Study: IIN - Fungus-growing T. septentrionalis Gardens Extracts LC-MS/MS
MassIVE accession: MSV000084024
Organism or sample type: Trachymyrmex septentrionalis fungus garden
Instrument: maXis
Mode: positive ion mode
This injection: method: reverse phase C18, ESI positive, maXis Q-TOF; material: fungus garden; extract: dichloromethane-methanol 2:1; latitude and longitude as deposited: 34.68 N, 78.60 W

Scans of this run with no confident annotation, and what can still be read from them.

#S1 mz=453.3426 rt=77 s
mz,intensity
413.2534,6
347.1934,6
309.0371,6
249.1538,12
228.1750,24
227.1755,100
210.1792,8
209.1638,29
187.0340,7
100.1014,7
Ion formula probably C24H45N4O4+. Estimated probability 0.74.
Fragment ions: 249.1538 = C9H21N4O4+; 228.1750 = C16H22N+; 227.1755 = C12H23N2O2+; 209.1638 = C12H21N2O+

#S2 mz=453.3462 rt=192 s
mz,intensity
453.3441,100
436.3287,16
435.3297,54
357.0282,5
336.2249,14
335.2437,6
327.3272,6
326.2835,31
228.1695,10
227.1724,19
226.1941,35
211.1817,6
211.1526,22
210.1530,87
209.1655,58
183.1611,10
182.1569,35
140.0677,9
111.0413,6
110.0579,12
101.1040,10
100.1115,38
Ion formula C24H45N4O4+; adduct and structure open. Likely class: Lactams. Estimated probability 1.00.
Fragment ions: 453.3441 = precursor; 435.3297 = C24H43N4O3+ (loss of H2O); 335.2437 = C18H31N4O2+ (loss of C6H14O2); 327.3272 = C21H43O2+ (loss of C3H2N4O2); 326.2835 = C23H36N+ (loss of CH9N3O4); 228.1695 = C11H22N3O2+; 211.1817 = C12H23N2O+; 209.1655 = C12H21N2O+; 100.1115 = C6H14N+

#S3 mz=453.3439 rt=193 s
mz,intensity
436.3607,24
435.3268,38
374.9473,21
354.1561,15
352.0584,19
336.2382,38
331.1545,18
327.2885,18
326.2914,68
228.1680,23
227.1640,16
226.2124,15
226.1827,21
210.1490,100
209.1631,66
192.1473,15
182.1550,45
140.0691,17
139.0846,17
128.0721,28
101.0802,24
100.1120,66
Ion formula C24H45N4O4+; adduct and structure open. Likely class: Lactams. A better scan would help confirm this. Estimated probability 0.98.
Fragment ions: 327.2885 = C20H39O3+ (loss of C4H6N4O); 227.1640 = C13H23O3+; 210.1490 = C12H20NO2+; 209.1631 = C12H21N2O+; 182.1550 = C11H20NO+; 100.1120 = C6H14N+

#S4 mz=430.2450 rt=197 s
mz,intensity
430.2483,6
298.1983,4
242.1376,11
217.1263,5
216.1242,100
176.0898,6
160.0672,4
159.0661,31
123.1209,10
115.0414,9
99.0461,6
Likely COC(=O)CCC(=O)OCCN1C(C)(C)CC(OC(=O)CCC(=O)OC)CC1(C)C (C21H35NO8, [M+H]+). Likely class: Carboxylic acids and derivatives. Estimated probability 0.77.
Fragment ions: 430.2483 = precursor; 242.1376 = C12H20NO4+ (loss of C9H16O4); 216.1242 = C10H18NO4+; 159.0661 = C7H11O4+ (*CCOC(=O)CCC(=O)OC)
Candidates for C21H35NO8 [M+H]+, with the chance of each: COC(=O)CCC(=O)OCCN1C(C)(C)CC(OC(=O)CCC(=O)OC)CC1(C)C (0.77); not listed (0.23)

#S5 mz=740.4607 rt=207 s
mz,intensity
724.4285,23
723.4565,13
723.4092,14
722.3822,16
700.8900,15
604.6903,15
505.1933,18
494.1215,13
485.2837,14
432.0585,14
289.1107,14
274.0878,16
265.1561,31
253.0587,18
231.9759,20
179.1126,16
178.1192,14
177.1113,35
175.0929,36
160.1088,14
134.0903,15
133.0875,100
Ion formula probably C32H70NO17+. A better scan would help confirm this.

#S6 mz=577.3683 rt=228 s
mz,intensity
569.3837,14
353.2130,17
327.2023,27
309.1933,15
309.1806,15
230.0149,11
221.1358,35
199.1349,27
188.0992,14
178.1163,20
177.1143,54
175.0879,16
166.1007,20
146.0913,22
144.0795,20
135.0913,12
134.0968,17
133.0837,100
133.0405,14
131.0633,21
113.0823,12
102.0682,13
Low-mass fragments fit 146.0913 C5H12N3O2+, 135.0913 C8H11N2+, 134.0968 C9H12N+.

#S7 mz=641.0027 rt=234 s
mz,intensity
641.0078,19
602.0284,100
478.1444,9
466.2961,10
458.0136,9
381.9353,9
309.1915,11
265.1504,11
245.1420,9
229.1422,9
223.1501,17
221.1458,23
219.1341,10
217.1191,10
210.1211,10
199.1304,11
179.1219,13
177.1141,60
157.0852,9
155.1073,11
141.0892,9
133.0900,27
Low-mass fragments fit 155.1073 C9H15O2+.

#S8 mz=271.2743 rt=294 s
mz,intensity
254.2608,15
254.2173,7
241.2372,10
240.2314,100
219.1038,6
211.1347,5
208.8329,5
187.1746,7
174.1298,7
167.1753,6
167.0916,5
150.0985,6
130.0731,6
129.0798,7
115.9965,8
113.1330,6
[M+H]+ of C16H34N2O; a weak lead is N-[3-(methylamino)propyl]dodecanamide, CCCCCCCCCCCC(=O)NCCCNC or something close to it. A better scan would help confirm this. Estimated probability 0.61.
Fragment ions: 240.2314 = C15H30NO+ (loss of CH5N); 113.1330 = C8H17+ (loss of C8H18N2O)
Candidates for C16H34N2O [M+H]+, with the chance of each: N-[3-(methylamino)propyl]dodecanamide, CCCCCCCCCCCC(=O)NCCCNC (0.61); not listed (0.39)

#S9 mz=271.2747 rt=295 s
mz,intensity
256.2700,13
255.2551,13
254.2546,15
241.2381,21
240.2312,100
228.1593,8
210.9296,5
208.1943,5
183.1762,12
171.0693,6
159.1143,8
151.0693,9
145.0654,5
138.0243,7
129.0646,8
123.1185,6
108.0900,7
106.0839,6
[M+H]+ of C16H34N2O; a weak lead is N-[3-(methylamino)propyl]dodecanamide, CCCCCCCCCCCC(=O)NCCCNC or something close to it. A better scan would help confirm this. Estimated probability 0.61.
Fragment ions: 240.2312 = C15H30NO+ (loss of CH5N)
Candidates for C16H34N2O [M+H]+, with the chance of each: N-[3-(methylamino)propyl]dodecanamide, CCCCCCCCCCCC(=O)NCCCNC (0.61); not listed (0.39)

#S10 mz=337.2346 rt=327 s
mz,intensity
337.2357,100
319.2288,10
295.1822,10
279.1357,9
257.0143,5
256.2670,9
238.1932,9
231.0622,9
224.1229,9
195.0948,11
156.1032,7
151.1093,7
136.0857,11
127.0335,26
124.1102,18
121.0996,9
Ion formula probably C20H33O4+. A better scan would help confirm this.

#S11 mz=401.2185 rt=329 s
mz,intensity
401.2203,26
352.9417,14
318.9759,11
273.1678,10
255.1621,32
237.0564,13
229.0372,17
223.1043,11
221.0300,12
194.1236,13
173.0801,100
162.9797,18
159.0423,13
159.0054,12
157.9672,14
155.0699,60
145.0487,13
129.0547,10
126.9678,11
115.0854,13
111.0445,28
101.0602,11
Losses from the precursor: C6H10O4 to 255.1621. Low-mass fragments fit 115.0854 C5H11N2O+.

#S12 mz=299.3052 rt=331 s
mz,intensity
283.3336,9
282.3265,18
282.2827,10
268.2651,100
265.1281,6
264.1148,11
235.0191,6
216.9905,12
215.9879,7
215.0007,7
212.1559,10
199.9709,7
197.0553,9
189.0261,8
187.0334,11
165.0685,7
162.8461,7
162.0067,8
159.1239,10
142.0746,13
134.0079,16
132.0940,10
Likely formula C18H38N2O ([M+H]+, ion C18H39N2O+).

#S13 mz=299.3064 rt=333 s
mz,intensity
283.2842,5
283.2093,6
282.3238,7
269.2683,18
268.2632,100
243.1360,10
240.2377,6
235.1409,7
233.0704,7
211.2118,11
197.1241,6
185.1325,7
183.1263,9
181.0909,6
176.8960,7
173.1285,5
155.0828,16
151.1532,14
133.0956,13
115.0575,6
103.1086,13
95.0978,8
Likely formula C18H38N2O ([M+H]+, ion C18H39N2O+). Estimated probability 0.71.
Fragment ions: 268.2632 = C17H34NO+ (loss of CH5N)

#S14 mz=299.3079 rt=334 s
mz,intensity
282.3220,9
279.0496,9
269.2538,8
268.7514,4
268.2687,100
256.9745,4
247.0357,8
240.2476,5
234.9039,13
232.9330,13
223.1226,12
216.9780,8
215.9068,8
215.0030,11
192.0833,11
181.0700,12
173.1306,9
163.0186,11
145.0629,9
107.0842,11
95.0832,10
Ion formula probably C18H39N2O+. A better scan would help confirm this. Some main peaks are unassigned, so the spectrum may be mixed.

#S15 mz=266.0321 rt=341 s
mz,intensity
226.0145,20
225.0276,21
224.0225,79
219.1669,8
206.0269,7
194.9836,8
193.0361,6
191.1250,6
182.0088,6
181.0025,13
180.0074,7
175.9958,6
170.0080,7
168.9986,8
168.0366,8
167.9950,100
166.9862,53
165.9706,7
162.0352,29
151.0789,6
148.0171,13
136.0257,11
Ion formula probably C12H12NO2S2+. The call may need more than this one scan.
